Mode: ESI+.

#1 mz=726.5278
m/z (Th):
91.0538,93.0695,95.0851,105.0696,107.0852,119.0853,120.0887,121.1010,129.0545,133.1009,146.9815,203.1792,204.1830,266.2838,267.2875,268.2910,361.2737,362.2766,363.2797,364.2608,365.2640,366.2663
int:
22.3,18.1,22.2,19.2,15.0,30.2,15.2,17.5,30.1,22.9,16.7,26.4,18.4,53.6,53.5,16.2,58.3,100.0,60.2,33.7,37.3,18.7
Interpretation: Low-mass fragments fit 133.1009 C10H13+, 129.0545 C6H9O3+, 121.1010 C9H13+, 119.0853 C9H11+, 107.0852 C8H11+, 105.0696 C8H9+, 95.0851 C7H11+, 93.0695 C7H9+, 91.0538 C7H7+. Retention 55.3 min.

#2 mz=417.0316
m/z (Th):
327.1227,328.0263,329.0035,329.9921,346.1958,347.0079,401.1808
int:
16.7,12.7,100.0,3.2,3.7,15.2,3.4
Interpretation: Likely inorganic or metal-containing ion. A better scan would help confirm this. (p = 0.78). Retention 55.7 min.

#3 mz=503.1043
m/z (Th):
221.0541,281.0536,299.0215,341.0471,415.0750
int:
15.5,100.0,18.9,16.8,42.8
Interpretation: Likely siloxane background ion. A better scan would help confirm this. (p = 0.93). Retention 55.6 min.

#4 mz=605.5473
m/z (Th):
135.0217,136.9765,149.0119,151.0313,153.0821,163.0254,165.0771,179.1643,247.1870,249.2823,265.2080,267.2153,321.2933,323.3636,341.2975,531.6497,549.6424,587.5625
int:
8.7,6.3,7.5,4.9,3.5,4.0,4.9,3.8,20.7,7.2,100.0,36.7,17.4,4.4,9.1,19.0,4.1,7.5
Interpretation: Composition C39H73O4+; not identified further. A better scan would help confirm this. Retention 55.0 min.

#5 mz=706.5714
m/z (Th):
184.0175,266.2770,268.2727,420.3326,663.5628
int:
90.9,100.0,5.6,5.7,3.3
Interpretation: Ion formula probably C39H81NO7P+. A better scan would help confirm this. Retention 55.4 min.

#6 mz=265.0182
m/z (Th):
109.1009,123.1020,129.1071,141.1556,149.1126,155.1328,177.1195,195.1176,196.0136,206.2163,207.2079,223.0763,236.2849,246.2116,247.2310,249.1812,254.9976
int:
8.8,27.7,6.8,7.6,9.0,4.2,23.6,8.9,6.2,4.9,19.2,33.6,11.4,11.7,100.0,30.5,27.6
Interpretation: Likely inorganic or metal-containing ion. A better scan would help confirm this. (p = 0.78). Retention 55.6 min.

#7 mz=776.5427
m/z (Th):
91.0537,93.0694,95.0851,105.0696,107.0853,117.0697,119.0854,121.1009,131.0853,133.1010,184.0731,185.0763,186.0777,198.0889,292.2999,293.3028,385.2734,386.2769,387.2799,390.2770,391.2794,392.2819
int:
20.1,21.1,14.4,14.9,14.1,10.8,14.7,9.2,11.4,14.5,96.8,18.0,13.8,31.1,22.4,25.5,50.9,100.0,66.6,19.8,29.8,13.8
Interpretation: Ion formula probably C45H77NO7P+. What was isolated is the M+2 isotope of that ion. (p = 0.56). Retention 55.0 min.

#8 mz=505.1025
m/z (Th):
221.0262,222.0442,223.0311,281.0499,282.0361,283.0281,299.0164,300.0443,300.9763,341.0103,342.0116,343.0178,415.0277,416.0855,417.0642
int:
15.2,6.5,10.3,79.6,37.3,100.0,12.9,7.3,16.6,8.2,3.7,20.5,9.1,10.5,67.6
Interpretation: Likely siloxane background ion. A better scan would help confirm this. (p = 0.93). Retention 55.7 min.

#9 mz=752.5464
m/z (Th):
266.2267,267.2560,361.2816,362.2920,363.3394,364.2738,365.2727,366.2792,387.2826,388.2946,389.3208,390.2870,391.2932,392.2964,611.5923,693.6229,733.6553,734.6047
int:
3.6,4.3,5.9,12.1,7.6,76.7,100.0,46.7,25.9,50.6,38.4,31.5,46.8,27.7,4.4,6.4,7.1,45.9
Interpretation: Ion formula probably C43H77NO7P+. What was isolated is the M+2 isotope of that ion. Retention 55.6 min.

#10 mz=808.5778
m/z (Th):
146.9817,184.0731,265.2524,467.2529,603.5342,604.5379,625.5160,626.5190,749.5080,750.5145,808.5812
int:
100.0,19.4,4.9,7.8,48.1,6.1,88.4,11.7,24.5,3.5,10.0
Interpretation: Composition C44H84NNaO8P+; not identified further. (p = 0.95). Retention 55.8 min.
Fragment ions: 808.5812 = precursor; 749.5080 = C41H75NaO8P+ (C3H9N lost); 467.2529 = C23H41NaO6P+; 265.2524 = C18H33O+; 146.9817 = C2H5NaO4P+

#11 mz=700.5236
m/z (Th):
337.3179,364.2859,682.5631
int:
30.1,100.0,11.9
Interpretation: Ion formula probably C39H75NO7P+. A better scan would help confirm this. (p = 0.79). Retention 55.6 min.
Fragment ions: 364.2859 = C22H38NO3+

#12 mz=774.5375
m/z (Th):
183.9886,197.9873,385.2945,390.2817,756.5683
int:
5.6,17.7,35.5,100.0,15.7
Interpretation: Ion formula probably C45H77NO7P+. A better scan would help confirm this. Retention 55.3 min.

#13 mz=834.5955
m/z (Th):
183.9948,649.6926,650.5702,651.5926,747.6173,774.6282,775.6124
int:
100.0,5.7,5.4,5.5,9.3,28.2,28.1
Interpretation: Ion C48H85NO8P+, likely [M+H]+ of C48H84NO8P; structure open. A better scan would help confirm this. (p = 0.80). Retention 54.7 min.
Fragment ions: 651.5926 = C41H79O5+; 650.5702 = C40H76NO5+

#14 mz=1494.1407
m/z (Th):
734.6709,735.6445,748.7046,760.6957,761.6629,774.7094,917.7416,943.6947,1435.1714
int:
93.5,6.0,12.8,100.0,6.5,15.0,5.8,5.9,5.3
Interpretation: Ion formula probably C80H164N2NaO16P2+. Another ion of the same compound would help confirm this. Some main peaks are unassigned, so the spectrum may be mixed. Retention 55.0 min.

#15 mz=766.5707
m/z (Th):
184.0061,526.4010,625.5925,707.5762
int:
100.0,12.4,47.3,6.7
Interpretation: A weak lead: PC 36:3, C44H82NO8P, [M+H-H2O]+. A better scan would help confirm this. (p = 0.66). Retention 54.8 min.
Fragment ions: 707.5762 = C43H80O5P+ (CHNO2 lost); 625.5925 = C43H77O2+; 526.4010 = C30H57NO4P+

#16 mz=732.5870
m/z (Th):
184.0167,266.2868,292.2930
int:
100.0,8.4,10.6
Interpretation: Ion formula probably C41H83NO7P+. A better scan would help confirm this. Retention 55.9 min.

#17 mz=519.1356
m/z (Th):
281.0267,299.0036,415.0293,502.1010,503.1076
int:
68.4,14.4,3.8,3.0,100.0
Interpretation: Likely siloxane background ion. A better scan would help confirm this. (p = 0.93). Retention 55.6 min.

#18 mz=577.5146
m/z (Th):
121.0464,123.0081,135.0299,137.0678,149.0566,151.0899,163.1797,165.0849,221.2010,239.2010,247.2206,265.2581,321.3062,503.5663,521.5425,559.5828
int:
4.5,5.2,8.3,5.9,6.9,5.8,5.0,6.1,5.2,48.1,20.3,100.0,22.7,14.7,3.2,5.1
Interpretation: Ion formula probably C37H69O4+. A better scan would help confirm this. Retention 56.0 min.

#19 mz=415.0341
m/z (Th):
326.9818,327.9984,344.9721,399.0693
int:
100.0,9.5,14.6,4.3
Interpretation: Likely inorganic or metal-containing ion. A better scan would help confirm this. (p = 0.78). Retention 55.6 min.

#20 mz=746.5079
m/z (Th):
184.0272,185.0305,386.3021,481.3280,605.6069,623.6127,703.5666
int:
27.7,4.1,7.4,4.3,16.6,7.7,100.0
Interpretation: Ion formula probably C41H74NNaO7P+. A better scan would help confirm this. Some main peaks are unassigned, so the spectrum may be mixed. Retention 55.4 min.

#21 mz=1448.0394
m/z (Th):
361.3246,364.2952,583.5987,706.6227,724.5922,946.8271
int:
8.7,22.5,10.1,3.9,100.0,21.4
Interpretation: Ion formula probably C82H149N2O14P2+. Another ion of the same compound would help confirm this. Some main peaks are unassigned, so the spectrum may be mixed. Retention 55.3 min.

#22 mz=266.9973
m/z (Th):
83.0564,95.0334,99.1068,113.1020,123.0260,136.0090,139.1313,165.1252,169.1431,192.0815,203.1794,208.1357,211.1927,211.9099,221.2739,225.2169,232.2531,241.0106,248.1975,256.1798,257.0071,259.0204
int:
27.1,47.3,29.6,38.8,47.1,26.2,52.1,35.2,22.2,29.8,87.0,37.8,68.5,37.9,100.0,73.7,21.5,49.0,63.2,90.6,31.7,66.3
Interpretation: Likely inorganic or metal-containing ion. A better scan would help confirm this. (p = 0.78). Retention 55.6 min.

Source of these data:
Sample origin: Homo sapiens
Mass spectrometer: LTQ Orbitrap Velos
Run details: material: Calu-3 2B4 cells; method: lipidomics, positive mode; time: 3 hours; treatment: MERS-CoV delta4b mutant infection
Study: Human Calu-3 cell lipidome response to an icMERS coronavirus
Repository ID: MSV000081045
